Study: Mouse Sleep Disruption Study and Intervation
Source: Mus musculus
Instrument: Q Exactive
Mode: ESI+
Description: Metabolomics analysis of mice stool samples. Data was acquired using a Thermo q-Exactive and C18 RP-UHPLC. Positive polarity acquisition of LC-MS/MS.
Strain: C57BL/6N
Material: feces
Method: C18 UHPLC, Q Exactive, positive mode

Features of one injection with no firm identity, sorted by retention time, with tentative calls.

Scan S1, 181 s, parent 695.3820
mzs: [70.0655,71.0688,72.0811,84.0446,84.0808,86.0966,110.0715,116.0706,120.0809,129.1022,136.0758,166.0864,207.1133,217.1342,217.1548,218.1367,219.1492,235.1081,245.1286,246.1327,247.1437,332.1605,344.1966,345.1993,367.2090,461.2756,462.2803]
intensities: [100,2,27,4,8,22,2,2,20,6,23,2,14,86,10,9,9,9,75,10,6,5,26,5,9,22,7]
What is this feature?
Small ions: 136.0758 C8H10NO+, 120.0809 C8H10N+, 86.0966 C5H12N+, 84.0808 C5H10N+, 72.0811 C4H10N+, 70.0655 C4H8N+. No confident formula. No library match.

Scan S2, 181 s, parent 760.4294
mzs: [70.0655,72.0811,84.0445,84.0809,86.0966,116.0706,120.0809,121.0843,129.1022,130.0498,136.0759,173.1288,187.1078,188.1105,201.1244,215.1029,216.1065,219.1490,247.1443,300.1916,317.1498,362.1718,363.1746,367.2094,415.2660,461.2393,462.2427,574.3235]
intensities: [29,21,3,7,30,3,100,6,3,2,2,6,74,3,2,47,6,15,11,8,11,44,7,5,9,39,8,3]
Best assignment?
Small ions: 173.1288 C8H17N2O2+, 120.0809 C8H10N+, 86.0966 C5H12N+, 84.0809 C5H10N+, 72.0811 C4H10N+, 70.0655 C4H8N+. No confident formula. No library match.

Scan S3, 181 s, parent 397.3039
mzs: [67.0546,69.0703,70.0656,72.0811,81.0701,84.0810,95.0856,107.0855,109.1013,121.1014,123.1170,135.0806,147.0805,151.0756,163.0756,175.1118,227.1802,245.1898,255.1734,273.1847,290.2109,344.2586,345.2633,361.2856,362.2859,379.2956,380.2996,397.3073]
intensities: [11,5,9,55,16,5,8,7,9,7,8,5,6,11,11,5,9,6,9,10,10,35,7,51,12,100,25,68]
annotation: ["C5H7+","C5H9+","C4H8N+","C4H10N+","C6H9+","C5H10N+","C7H11+","C8H11+","C8H13+",null,"C9H15+","C9H11O+","C10H11O+","C9H11O2+","C10H11O2+","C12H15O+",null,null,null,null,null,"C22H34NO2+ (loss of 2 H2O + NH3)",null,"C22H37N2O2+ (loss of 2 H2O)",null,"C22H39N2O3+ (loss of H2O)",null,"C22H41N2O4+ (precursor)"]
Which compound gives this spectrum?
Ion C22H41N2O4+, likely [M+H]+ of C22H40N2O4; structure open. (p = 0.84).
Structure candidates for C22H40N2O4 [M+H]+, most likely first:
  CCCCCC(O)C=CC1C(O)CC(=O)C1CCCCC(=O)NCCCCN (in silico): 0.13
  none of these: 0.87

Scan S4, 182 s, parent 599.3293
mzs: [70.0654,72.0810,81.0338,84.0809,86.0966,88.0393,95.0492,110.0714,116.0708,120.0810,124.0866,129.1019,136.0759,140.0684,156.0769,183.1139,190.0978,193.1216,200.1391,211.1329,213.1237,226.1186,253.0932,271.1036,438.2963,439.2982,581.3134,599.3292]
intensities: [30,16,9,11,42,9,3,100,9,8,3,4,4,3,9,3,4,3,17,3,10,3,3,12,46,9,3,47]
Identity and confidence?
Small ions: 156.0769 C6H10N3O2+, 120.0810 C8H10N+, 116.0708 C5H10NO2+, 110.0714 C5H8N3+, 88.0393 C3H6NO2+, 86.0966 C5H12N+, 84.0809 C5H10N+, 81.0338 C5H5O+, 72.0810 C4H10N+, 70.0654 C4H8N+. No confident formula. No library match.

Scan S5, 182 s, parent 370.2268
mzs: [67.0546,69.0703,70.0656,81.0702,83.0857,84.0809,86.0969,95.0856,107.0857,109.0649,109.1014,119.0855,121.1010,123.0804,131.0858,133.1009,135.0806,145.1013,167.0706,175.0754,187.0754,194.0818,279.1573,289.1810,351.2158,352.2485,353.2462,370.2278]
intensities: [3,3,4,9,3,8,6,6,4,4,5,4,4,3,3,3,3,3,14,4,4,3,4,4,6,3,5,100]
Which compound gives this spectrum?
Small ions: 145.1013 C11H13+, 135.0806 C9H11O+, 131.0858 C10H11+, 119.0855 C9H11+, 109.1014 C8H13+, 109.0649 C7H9O+, 107.0857 C8H11+, 95.0856 C7H11+, 86.0969 C5H12N+, 84.0809 C5H10N+, 83.0857 C6H11+, 81.0702 C6H9+, 70.0656 C4H8N+, 69.0703 C5H9+, 67.0546 C5H7+. No confident formula. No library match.

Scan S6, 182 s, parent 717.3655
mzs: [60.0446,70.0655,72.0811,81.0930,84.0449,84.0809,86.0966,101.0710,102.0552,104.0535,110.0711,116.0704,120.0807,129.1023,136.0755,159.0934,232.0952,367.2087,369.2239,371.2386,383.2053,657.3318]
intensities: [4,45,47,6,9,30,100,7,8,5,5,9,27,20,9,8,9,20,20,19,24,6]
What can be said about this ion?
Candidate ion formulas, none certain: C30H57N2O17+, score 0.64. Assuming C30H57N2O17+: fragment formulas: 657.3318 C29H53O16+, 383.2053 C20H31O7+, 369.2239 C15H33N2O8+, 367.2087 C15H31N2O8+, 136.0755 C8H10NO+, 129.1023 C6H13N2O+, 120.0807 C8H10N+, 116.0704 C5H10NO2+, 102.0552 C4H8NO2+, 101.0710 C4H9N2O+, 86.0966 C5H12N+, 84.0809 C5H10N+, 84.0449 C4H6NO+, 72.0811 C4H10N+, 70.0655 C4H8N+, 60.0446 C2H6NO+. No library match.

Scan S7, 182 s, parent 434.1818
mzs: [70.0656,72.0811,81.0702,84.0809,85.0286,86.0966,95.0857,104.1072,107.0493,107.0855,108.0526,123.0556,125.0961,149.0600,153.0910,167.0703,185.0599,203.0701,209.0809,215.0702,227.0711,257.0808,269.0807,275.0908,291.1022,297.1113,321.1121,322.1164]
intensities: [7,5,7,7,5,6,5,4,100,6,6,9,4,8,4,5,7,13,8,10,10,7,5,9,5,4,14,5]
annotation: [null,null,"C6H9+",null,"C4H5O2+",null,"C7H11+",null,"C7H7O+","C8H11+",null,null,"C8H13O+","C9H9O2+","C9H13O2+","C9H11O3+","C12H9O2+","C12H11O3+","C11H13O4+","C13H11O3+","C14H11O3+","C15H13O4+","C16H13O4+","C15H15O5+","C19H15O3+","C18H17O4+","C20H17O4+",null]
Annotation?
Ion C22H28NO8+, likely [M+NH4]+ of C22H24O8; structure open. This scan alone may not settle the call. (p = 0.88)

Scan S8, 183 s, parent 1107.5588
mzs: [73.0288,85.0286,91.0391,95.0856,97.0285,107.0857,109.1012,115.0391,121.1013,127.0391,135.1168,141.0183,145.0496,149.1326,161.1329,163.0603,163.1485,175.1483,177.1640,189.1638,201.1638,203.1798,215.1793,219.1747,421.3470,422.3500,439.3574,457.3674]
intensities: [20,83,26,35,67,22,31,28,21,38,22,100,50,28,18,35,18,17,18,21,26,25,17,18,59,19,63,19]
annotation: ["C3H5O2+","C4H5O2+","C3H7O3+","C7H11+","C5H5O2+","C8H11+","C8H13+","C5H7O3+",null,"C6H7O3+","C10H15+","C6H5O4+","C6H9O4+","C11H17+","C12H17+","C6H11O5+","C12H19+","C13H19+","C13H21+","C14H21+","C15H21+","C15H23+","C16H23+","C15H23O+","C30H45O+",null,"C30H47O2+","C30H49O3+"]
What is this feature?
[M+H]+ of C53H86O24; a weak lead is CC1(C)CC2C3=CCC4C5(C)CCC(OC6OC(C(=O)O)C(O)C(O)C6OC6OC(CO)C(O)C(O)C6OC6OC(CO)C(O)C(O)C6O)C(C)(CO)C5CCC4(C)C3(C)CCC2(C)C(OC2OCC(O)C(O)C2O)C1O or something close to it. (p = 0.53).
Structure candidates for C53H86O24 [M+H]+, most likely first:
  Soyasaponin A2, CC1(C)CC2C3=CCC4C5(C)CCC(OC6OC(C(=O)O)C(O)C(O)C6OC6OC(CO)C(O)C(O)C6O)C(C)(CO)C5CCC4(C)C3(C)CCC2(C)C(OC2OCC(O)C(OC3OC(CO)C(O)C(O)C3O)C2O)C1O: 0.30
  CC1(C)CC2C3=CCC4C5(C)CCC(OC6OC(C(=O)O)C(O)C(O)C6OC6OC(CO)C(O)C(O)C6O)C(C)(CO)C5CCC4(C)C3(C)CCC2(C)C(OC2OCC(O)C(O)C2OC2OC(CO)C(O)C(O)C2O)C1O: 0.12
  CC1(C)CC2C3=CCC4C5(C)CCC(OC6OC(C(=O)O)C(O)C(O)C6OC6OC(CO)C(O)C(O)C6OC6OC(CO)C(O)C(O)C6O)C(C)(CO)C5CCC4(C)C3(C)CCC2(C)C(OC2OCC(O)C(O)C2O)C1O: 0.06
  CC1(C)CC(O)C2(CO)C(O)CC3(C)C(=CCC4C5(C)CCC(OC6OC(C(=O)O)C(O)C(OC7OCC(O)C(O)C7OC7OC(CO)C(O)C(O)C7O)C6OC6OC(CO)C(O)C(O)C6O)C(C)(C)C5CCC43C)C2C1: 0.06
  none of these: 0.46

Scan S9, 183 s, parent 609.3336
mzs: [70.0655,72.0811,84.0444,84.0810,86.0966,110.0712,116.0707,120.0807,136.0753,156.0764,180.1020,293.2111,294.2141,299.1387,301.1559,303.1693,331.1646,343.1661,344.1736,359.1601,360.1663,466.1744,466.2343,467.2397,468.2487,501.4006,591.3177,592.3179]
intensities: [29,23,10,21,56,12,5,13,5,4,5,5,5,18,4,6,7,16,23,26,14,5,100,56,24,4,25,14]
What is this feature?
Small ions: 120.0807 C8H10N+, 110.0712 C5H8N3+, 86.0966 C5H12N+, 84.0810 C5H10N+, 84.0444 C4H6NO+, 72.0811 C4H10N+, 70.0655 C4H8N+. No confident formula. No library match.

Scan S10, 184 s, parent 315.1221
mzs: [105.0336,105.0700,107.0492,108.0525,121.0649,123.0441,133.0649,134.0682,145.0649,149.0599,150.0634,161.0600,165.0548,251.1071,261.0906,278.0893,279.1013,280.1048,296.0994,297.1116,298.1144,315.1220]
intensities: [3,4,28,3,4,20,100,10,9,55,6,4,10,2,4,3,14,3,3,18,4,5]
annotation: [null,"C8H9+","C7H7O+",null,null,"C7H7O2+","C9H9O+",null,"C10H9O+","C9H9O2+",null,"C10H9O2+","C9H9O3+",null,"C18H13O2+ (loss of 3 H2O)",null,"C18H15O3+ (loss of 2 H2O)",null,null,"C18H17O4+ (loss of H2O)",null,"C18H19O5+ (precursor)"]
What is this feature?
[M+H]+ of C18H18O5; a weak lead is 6-Hydroxyenterolactone, O=C1OCC(Cc2cccc(O)c2)C1Cc1cc(O)ccc1O or something close to it. (p = 0.52).
Structure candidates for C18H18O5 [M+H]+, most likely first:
  5-Hydroxyenterolactone, O=C1OCC(Cc2cccc(O)c2)C1Cc1cc(O)cc(O)c1: 0.26
  4'-Hydroxyenterolactone, O=C1OCC(Cc2ccc(O)c(O)c2)C1Cc1cccc(O)c1: 0.10
  4-Hydroxyenterolactone, O=C1OCC(Cc2cccc(O)c2)C1Cc1ccc(O)c(O)c1: 0.08
  6'-Hydroxyenterolactone, O=C1OCC(Cc2cc(O)ccc2O)C1Cc1cccc(O)c1: 0.04
  6-Hydroxyenterolactone, O=C1OCC(Cc2cccc(O)c2)C1Cc1cc(O)ccc1O: 0.04
  none of these: 0.48

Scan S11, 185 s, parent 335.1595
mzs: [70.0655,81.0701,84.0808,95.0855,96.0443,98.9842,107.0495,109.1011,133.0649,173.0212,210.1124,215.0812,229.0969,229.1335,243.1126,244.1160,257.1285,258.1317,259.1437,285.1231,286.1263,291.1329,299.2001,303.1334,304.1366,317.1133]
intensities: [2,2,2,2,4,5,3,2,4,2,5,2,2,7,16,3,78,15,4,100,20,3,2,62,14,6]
annotation: [null,null,null,null,"C5H6NO+",null,null,null,"C9H9O+",null,"C11H16NO3+",null,null,"C14H17N2O+","C14H15N2O2+ (loss of C3H8O3)",null,"C15H17N2O2+ (loss of C2H6O3)",null,null,"C16H17N2O3+ (loss of CH6O2)",null,null,null,"C16H19N2O4+ (loss of CH4O)",null,null]
Best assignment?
Best ion formula, uncertain: C17H23N2O5+. (p = 0.67)

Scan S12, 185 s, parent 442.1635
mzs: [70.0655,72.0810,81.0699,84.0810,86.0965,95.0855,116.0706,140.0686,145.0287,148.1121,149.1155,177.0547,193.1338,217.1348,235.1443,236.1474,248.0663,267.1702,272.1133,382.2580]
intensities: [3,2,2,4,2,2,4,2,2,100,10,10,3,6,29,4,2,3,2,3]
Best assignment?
Small ions: 148.1121 C10H14N+. Candidate ion formulas, none certain: C19H28N3O7S+, score 0.18. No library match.

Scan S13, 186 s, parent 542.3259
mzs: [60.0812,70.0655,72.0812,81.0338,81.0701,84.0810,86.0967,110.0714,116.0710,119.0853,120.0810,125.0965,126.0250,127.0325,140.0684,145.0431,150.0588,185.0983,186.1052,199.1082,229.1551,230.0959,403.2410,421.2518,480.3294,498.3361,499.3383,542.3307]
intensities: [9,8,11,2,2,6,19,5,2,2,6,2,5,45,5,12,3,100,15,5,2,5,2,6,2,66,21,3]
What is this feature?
Precursor loses CO2 to 498.3361. Small ions: 120.0810 C8H10N+, 86.0967 C5H12N+, 84.0810 C5H10N+, 72.0812 C4H10N+, 70.0655 C4H8N+, 60.0812 C3H10N+. No confident formula. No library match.

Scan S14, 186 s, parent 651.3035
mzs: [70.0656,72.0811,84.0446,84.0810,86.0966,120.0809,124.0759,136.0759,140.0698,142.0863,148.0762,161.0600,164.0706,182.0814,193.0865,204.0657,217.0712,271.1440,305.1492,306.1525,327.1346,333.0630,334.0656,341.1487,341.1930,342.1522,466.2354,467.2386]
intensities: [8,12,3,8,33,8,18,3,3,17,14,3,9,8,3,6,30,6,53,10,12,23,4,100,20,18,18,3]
annotation: ["C4H8N+","C4H10N+",null,"C5H10N+","C5H12N+","C8H10N+","C7H10NO+",null,null,"C7H12NO2+","C9H10NO+",null,"C9H10NO2+","C9H12NO3+",null,"C11H10NO3+",null,"C16H19N2O2+","C16H21N2O4+",null,"C18H19N2O4+","C17H9N4O4+",null,"C19H21N2O4+","C13H29N2O8+",null,null,null]
What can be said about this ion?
Ion C34H43N4O9+, likely [M+H]+ of C34H42N4O9; structure open. This scan alone may not settle the call. (p = 0.73)

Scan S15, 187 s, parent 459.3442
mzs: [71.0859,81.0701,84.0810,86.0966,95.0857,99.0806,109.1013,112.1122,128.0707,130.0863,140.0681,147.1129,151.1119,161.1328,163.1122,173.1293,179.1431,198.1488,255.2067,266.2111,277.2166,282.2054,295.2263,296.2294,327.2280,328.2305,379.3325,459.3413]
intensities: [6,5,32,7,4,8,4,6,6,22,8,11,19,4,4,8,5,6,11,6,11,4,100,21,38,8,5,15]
annotation: ["C5H11+","C6H9+","C5H10N+","C5H12N+","C7H11+","C6H11O+","C8H13+","C7H14N+","C6H10NO2+","C6H12NO2+",null,"C6H15N2O2+","C10H15O+","C12H17+","C11H15O+","C8H17N2O2+","C12H19O+","C11H20NO2+","C14H27N2O2+","C16H28NO2+",null,"C16H28NO3+","C18H31O3+",null,"C17H31N2O4+",null,"C23H43N2O2+ (loss of CH4O4)","C24H47N2O6+ (precursor)"]
What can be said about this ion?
Best ion formula, uncertain: C24H47N2O6+. This scan alone may not settle the call. (p = 0.87)
